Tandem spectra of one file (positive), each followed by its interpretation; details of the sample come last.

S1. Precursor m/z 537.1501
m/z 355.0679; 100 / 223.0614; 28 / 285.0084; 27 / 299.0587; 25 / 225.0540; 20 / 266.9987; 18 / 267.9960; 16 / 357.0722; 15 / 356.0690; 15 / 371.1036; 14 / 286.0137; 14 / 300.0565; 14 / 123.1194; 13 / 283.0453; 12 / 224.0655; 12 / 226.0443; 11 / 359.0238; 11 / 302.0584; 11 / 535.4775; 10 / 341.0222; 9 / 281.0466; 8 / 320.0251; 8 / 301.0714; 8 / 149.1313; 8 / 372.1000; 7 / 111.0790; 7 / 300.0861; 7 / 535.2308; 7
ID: Reads as siloxane background ion. This scan alone may not settle the call. Confidence 0.93. It comes off at 7.8 min.

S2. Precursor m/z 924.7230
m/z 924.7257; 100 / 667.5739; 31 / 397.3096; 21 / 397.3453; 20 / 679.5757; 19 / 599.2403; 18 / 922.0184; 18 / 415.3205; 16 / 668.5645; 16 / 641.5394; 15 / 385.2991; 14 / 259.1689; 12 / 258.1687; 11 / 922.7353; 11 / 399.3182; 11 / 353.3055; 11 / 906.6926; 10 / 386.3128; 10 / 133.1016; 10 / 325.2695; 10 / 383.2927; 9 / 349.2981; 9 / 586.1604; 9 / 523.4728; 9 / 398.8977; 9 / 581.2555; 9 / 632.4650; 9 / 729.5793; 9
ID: Fragments with one fitting formula: 133.1016 C10H13+. No confident formula. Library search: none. It comes off at 7.8 min.

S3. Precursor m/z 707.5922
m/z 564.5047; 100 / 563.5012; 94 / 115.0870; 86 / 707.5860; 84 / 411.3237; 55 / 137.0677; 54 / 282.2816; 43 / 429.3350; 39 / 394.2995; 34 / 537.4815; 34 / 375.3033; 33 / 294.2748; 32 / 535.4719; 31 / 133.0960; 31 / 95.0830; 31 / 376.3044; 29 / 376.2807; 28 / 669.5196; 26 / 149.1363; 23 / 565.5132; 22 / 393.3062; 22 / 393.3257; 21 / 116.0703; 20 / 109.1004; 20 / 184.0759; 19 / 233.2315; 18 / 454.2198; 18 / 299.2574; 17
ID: Fragments with one fitting formula: 133.0960 C5H13N2O2+, 116.0703 C5H10NO2+, 115.0870 C5H11N2O+. No confident formula. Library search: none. It comes off at 7.9 min.

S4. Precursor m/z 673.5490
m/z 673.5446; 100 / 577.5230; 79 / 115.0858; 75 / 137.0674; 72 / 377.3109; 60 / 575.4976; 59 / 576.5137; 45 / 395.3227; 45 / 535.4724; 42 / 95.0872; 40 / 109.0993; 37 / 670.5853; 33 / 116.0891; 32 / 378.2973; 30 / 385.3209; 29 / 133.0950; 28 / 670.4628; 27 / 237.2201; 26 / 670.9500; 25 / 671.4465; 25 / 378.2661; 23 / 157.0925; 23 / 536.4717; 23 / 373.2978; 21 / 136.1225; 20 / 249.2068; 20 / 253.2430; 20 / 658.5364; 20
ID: Tentative composition C39H74N2NaO5+. This ion alone may not settle the call. Confidence 0.63. It comes off at 8.0 min.
Peak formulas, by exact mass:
673.5446 C39H74N2NaO5+ (precursor)
395.3227 C21H44N2NaO3+
385.3209 C23H42N2NaO+
378.2661 C22H36NO4+
377.3109 C21H42N2NaO2+
373.2978 C21H41O5+
249.2068 C13H29O4+
137.0674 C5H10N2NaO+
115.0858 C5H11N2O+

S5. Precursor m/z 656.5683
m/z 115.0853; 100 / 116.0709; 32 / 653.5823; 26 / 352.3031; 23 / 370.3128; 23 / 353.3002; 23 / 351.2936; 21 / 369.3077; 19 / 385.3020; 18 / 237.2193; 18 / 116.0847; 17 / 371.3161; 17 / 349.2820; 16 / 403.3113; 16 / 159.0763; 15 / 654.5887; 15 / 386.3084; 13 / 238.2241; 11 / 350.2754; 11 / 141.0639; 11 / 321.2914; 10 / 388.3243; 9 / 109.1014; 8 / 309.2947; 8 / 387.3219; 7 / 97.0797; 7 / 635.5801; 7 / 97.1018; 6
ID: Fragments with one fitting formula: 116.0709 C5H10NO2+, 115.0853 C5H11N2O+, 109.1014 C8H13+, 97.1018 C7H13+. No confident formula. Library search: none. It comes off at 8.1 min.

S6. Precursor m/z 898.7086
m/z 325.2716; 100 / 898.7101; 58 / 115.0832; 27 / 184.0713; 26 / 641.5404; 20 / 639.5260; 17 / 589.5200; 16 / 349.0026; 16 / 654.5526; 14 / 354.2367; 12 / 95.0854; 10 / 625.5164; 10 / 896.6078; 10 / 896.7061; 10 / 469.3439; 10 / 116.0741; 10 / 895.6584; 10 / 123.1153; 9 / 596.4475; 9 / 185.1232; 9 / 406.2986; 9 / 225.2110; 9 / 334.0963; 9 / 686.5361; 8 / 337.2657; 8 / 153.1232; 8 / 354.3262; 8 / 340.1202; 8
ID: Fragments with one fitting formula: 95.0854 C7H11+. No confident formula. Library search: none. It comes off at 8.1 min.

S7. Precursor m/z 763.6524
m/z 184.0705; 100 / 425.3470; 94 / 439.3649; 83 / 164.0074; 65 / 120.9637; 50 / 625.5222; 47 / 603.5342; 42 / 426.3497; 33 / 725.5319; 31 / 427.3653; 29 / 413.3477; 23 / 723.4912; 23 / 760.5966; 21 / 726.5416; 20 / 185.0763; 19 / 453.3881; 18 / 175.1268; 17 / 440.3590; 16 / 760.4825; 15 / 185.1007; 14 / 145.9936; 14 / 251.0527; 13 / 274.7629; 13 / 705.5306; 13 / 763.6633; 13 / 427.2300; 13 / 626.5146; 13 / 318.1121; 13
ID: No confident formula. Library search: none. It comes off at 8.2 min.

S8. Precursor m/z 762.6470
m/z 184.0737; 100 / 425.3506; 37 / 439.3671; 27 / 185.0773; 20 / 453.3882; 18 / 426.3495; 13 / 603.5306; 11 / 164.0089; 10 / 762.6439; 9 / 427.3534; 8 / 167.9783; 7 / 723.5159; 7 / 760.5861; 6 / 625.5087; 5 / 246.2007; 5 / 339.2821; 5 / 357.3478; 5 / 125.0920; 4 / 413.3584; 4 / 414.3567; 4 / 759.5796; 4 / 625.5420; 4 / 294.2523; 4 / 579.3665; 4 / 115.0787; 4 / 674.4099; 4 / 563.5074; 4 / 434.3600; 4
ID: Tentative composition C42H89N3O6P+. Confidence 0.57. It comes off at 8.2 min.
Peak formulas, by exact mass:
762.6439 C42H89N3O6P+ (precursor)
439.3671 C22H52N2O4P+
425.3506 C21H50N2O4P+
357.3478 C21H45N2O2+
184.0737 C5H15NO4P+

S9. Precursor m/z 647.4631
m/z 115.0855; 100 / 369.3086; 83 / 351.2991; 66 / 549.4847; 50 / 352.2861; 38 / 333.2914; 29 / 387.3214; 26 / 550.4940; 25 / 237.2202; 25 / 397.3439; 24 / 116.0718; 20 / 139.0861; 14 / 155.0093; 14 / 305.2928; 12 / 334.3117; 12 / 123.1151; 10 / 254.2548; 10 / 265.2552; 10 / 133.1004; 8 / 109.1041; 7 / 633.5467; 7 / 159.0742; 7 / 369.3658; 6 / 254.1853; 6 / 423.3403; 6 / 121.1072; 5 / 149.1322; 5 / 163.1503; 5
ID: Tentative composition C37H63N2O7+. Confidence 0.59. It comes off at 8.4 min.
Peak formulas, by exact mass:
387.3214 C21H43N2O4+
369.3086 C21H41N2O3+
352.2861 C21H38NO3+
351.2991 C21H39N2O2+
334.3117 C22H40NO+
333.2914 C21H37N2O+
305.2928 C20H37N2+
237.2202 C16H29O+
155.0093 C5H3N2O4+
149.1322 C11H17+
139.0861 C7H11N2O+
133.1004 C10H13+
116.0718 C5H10NO2+
115.0855 C5H11N2O+

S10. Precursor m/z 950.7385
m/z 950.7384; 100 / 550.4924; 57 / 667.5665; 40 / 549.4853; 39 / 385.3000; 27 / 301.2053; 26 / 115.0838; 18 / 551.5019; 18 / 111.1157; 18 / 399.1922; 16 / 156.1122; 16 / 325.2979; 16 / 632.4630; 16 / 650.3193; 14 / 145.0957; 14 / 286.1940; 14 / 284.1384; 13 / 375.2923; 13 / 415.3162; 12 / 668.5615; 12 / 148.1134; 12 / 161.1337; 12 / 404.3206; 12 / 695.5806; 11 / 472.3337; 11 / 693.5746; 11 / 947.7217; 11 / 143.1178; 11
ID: Fragments with one fitting formula: 145.0957 C6H13N2O2+, 111.1157 C8H15+. No confident formula. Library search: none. It comes off at 8.4 min.

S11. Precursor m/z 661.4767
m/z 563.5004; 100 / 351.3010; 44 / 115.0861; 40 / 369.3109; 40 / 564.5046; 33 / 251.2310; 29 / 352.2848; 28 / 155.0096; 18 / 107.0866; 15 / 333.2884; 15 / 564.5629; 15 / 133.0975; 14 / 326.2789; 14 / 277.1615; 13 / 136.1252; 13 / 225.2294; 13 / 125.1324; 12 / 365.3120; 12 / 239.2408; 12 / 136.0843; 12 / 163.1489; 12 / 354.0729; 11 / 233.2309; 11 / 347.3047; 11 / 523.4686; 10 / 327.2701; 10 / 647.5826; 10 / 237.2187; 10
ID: Probably PA 33:1, C36H69O8P, as [M+H]+. It comes off at 8.8 min.

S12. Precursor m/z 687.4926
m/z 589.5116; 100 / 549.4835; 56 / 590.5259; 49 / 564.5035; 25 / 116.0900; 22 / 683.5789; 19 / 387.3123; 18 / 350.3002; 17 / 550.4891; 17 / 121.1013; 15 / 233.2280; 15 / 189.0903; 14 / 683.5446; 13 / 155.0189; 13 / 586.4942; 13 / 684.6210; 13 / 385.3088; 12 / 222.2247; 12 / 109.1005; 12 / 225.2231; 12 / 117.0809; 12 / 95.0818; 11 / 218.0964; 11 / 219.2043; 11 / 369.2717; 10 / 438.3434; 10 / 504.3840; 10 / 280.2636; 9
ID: Tentative composition C38H72O8P+. It comes off at 9.0 min.

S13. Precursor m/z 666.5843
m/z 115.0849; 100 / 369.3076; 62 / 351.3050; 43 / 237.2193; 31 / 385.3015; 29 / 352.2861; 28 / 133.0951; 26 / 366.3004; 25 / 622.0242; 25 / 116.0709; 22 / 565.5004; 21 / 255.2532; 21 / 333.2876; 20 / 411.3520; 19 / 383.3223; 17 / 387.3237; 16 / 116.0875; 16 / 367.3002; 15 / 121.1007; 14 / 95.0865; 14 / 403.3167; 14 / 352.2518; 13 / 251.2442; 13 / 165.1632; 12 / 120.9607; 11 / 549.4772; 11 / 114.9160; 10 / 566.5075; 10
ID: Tentative composition C40H77N2O5+. The selected precursor is its M+1 isotope peak. It comes off at 9.2 min.

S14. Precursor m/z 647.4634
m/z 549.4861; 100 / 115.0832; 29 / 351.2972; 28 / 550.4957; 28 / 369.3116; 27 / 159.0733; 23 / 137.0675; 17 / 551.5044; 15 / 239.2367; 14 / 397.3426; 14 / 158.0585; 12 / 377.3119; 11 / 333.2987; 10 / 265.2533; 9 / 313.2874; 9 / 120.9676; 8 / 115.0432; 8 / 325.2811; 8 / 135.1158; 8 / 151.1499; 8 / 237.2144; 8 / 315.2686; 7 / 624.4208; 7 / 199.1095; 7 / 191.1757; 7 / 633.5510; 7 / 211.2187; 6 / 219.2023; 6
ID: Likely formula C35H67O8P ([M+H]+, ion C35H68O8P+). Confidence 0.74. It comes off at 9.2 min.
Peak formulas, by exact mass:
551.5044 C35H67O4+ (HO4P lost)
549.4861 C35H65O4+ (H3PO4 lost)
333.2987 C19H41O4+
315.2686 C22H35O+
313.2874 C23H37+
265.2533 C18H33O+
239.2367 C16H31O+
199.1095 C7H20O4P+
135.1158 C10H15+
120.9676 C2H2O4P+

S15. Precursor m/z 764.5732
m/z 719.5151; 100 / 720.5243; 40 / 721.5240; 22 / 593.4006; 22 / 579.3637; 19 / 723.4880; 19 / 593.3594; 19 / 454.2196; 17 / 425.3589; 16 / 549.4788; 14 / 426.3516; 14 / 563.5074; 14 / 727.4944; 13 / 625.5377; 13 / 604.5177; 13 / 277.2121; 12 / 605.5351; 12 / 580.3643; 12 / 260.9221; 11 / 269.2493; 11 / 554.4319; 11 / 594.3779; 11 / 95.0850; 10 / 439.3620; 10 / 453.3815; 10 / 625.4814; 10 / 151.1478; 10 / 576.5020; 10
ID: Precursor loses C2H7N to 719.5151. Fragments with one fitting formula: 151.1478 C11H19+. No confident formula. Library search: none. It comes off at 9.2 min.

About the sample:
Acquired on: maXis
Study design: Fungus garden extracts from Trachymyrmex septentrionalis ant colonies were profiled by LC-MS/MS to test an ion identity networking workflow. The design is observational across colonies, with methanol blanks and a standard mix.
Run type: blank
Method: reverse phase C18, ESI positive, maXis Q-TOF
Study: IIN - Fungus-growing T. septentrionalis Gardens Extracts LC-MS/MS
